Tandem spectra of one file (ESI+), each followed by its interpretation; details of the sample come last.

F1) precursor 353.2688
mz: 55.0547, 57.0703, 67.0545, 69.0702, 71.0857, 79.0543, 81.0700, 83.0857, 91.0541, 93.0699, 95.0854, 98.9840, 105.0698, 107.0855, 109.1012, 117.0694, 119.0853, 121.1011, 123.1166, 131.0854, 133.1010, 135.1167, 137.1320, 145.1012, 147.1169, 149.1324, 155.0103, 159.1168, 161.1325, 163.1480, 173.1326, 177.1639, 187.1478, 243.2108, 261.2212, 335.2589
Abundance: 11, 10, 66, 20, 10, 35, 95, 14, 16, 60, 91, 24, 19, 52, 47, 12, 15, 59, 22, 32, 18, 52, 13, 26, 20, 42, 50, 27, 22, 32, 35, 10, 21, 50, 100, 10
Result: A weak lead: MG 18:3, C21H36O4, [M+H]+. RT = 5.8 min.
Assigned peaks: 55.0547 C4H7+; 57.0703 C4H9+; 67.0545 C5H7+; 69.0702 C5H9+; 71.0857 C5H11+; 79.0543 C6H7+; 81.0700 C6H9+; 83.0857 C6H11+; 91.0541 C7H7+; 93.0699 C7H9+; 95.0854 C7H11+; 105.0698 C8H9+; 107.0855 C8H11+; 109.1012 C8H13+; 117.0694 C9H9+; 119.0853 C9H11+; 121.1011 C9H13+; 123.1166 C9H15+; 131.0854 C10H11+; 133.1010 C10H13+; 135.1167 C10H15+; 137.1320 C10H17+; 145.1012 C11H13+; 147.1169 C11H15+; 149.1324 C11H17+; 159.1168 C12H15+; 161.1325 C12H17+; 163.1480 C12H19+; 173.1326 C13H17+; 177.1639 C13H21+; 187.1478 C14H19+; 243.2108 C18H27+; 261.2212 C18H29O+; 335.2589 C21H35O3+

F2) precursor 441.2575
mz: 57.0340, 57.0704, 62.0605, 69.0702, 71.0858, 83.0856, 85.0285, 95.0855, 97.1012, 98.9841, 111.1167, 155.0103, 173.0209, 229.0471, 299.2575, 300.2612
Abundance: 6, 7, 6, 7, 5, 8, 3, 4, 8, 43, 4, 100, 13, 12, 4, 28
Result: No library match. Formula: undetermined. Low-mass fragments fit 97.1012 C7H13+, 83.0856 C6H11+, 69.0702 C5H9+, 62.0605 C2H8NO+, 57.0704 C4H9+, 57.0340 C3H5O+. RT = 5.9 min

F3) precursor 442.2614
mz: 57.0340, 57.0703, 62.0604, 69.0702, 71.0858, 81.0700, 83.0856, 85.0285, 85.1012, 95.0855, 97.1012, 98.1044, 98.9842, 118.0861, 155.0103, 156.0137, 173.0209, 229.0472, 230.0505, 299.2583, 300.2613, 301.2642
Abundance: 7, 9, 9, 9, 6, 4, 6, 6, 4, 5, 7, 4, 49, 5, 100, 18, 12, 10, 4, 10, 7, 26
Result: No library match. Formula: undetermined. Low-mass fragments fit 118.0861 C5H12NO2+, 97.1012 C7H13+, 95.0855 C7H11+, 85.0285 C4H5O2+, 83.0856 C6H11+, 71.0858 C5H11+, 69.0702 C5H9+, 62.0604 C2H8NO+, 57.0703 C4H9+, 57.0340 C3H5O+. RT = 5.9 min

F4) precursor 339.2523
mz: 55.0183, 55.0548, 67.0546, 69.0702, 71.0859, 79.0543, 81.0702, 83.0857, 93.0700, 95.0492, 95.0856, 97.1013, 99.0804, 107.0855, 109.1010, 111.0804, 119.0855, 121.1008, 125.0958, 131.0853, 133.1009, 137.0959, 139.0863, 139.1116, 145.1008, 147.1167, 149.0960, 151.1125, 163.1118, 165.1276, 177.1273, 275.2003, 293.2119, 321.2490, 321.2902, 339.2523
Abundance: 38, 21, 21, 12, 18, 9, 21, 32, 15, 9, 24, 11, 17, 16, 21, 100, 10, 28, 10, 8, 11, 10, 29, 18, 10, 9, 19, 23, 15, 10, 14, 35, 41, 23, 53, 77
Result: C20H35O4+; most likely C20H34O4 as [M+H]+. No structure assigned. RT = 5.9 min.
Assigned peaks: 55.0183 C3H3O+; 55.0548 C4H7+; 67.0546 C5H7+; 69.0702 C5H9+; 71.0859 C5H11+; 79.0543 C6H7+; 81.0702 C6H9+; 83.0857 C6H11+; 93.0700 C7H9+; 95.0492 C6H7O+; 95.0856 C7H11+; 97.1013 C7H13+; 99.0804 C6H11O+; 107.0855 C8H11+; 109.1010 C8H13+; 111.0804 C7H11O+; 119.0855 C9H11+; 121.1008 C9H13+; 125.0958 C8H13O+; 131.0853 C10H11+; 133.1009 C10H13+; 137.0959 C9H13O+; 139.1116 C9H15O+; 145.1008 C11H13+; 147.1167 C11H15+; 149.0960 C10H13O+; 151.1125 C10H15O+; 163.1118 C11H15O+; 165.1276 C11H17O+; 177.1273 C12H17O+; 275.2003 C18H27O2+; 293.2119 C18H29O3+; 339.2523 C20H35O4+ (precursor)

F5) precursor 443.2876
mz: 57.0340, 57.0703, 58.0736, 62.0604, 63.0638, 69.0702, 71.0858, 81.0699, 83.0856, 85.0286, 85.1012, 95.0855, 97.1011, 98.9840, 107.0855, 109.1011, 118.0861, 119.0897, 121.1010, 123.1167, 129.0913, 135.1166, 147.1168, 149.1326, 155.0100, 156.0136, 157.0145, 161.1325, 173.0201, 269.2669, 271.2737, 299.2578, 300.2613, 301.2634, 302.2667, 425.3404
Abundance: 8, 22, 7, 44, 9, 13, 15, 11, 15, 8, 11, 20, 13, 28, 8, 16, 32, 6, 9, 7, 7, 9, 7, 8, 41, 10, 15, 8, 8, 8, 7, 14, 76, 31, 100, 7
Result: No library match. Formula: undetermined. Low-mass fragments fit 161.1325 C12H17+, 149.1326 C11H17+, 147.1168 C11H15+, 135.1166 C10H15+, 129.0913 C7H13O2+, 123.1167 C9H15+, 121.1010 C9H13+, 118.0861 C5H12NO2+, 109.1011 C8H13+, 107.0855 C8H11+, 97.1011 C7H13+, 95.0855 C7H11+, 85.1012 C6H13+, 85.0286 C4H5O2+, 83.0856 C6H11+, 81.0699 C6H9+, 71.0858 C5H11+, 69.0702 C5H9+, 62.0604 C2H8NO+, 57.0703 C4H9+. RT = 5.9 min

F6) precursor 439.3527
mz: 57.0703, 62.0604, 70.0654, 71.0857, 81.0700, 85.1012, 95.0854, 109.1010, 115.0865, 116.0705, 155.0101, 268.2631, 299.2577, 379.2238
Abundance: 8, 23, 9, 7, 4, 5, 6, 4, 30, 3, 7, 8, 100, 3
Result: C25H47N2O4+; most likely C25H46N2O4 as [M+H]+. No structure assigned. A better scan would help confirm this. RT = 5.9 min.
Assigned peaks: 57.0703 C4H9+; 62.0604 C2H8NO+; 70.0654 C4H8N+; 71.0857 C5H11+; 85.1012 C6H13+; 95.0854 C7H11+; 115.0865 C5H11N2O+; 268.2631 C17H34NO+; 299.2577 C18H35O3+

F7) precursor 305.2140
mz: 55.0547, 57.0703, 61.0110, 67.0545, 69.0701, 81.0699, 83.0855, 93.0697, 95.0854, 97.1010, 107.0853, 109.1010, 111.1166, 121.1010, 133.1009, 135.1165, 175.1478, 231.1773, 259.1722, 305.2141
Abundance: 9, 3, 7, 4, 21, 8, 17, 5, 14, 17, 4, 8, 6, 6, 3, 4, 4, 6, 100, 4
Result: C16H33O3S+; most likely C16H32O3S as [M+H]+. No structure assigned. RT = 6.0 min.
Assigned peaks: 55.0547 C4H7+; 61.0110 C2H5S+; 67.0545 C5H7+; 69.0701 C5H9+; 81.0699 C6H9+; 83.0855 C6H11+; 93.0697 C7H9+; 95.0854 C7H11+; 97.1010 C7H13+; 109.1010 C8H13+; 111.1166 C8H15+; 121.1010 C9H13+; 135.1165 C10H15+; 231.1773 C13H27OS+; 259.1722 C14H27O2S+; 305.2141 C16H33O3S+ (precursor)

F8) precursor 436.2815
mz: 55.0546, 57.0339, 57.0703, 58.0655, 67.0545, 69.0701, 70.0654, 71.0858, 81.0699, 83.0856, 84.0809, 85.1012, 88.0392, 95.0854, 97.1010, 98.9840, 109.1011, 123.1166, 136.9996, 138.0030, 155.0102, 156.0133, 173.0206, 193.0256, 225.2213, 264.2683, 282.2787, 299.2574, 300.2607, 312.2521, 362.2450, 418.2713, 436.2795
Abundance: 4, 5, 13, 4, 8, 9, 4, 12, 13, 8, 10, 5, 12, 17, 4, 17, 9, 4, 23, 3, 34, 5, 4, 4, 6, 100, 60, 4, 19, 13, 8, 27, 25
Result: Probably LPE O-16:2, C21H42NO6P, as [M+H]+. RT = 6.0 min.
Assigned peaks: 55.0546 C4H7+; 57.0339 C3H5O+; 57.0703 C4H9+; 67.0545 C5H7+; 69.0701 C5H9+; 71.0858 C5H11+; 81.0699 C6H9+; 83.0856 C6H11+; 84.0809 C5H10N+; 85.1012 C6H13+; 88.0392 C3H6NO2+; 95.0854 C7H11+; 98.9840 H4O4P+; 109.1011 C8H13+; 123.1166 C9H15+; 136.9996 C3H6O4P+; 155.0102 C3H8O5P+; 225.2213 C15H29O+; 264.2683 C18H34N+; 282.2787 C18H36NO+; 312.2521 C18H34NO3+; 362.2450 C18H37NO4P+; 418.2713 C21H41NO5P+; 436.2795 C21H43NO6P+ (precursor)

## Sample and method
Source given for the study: environmental samples
Mass spectrometer: Q Exactive
Method: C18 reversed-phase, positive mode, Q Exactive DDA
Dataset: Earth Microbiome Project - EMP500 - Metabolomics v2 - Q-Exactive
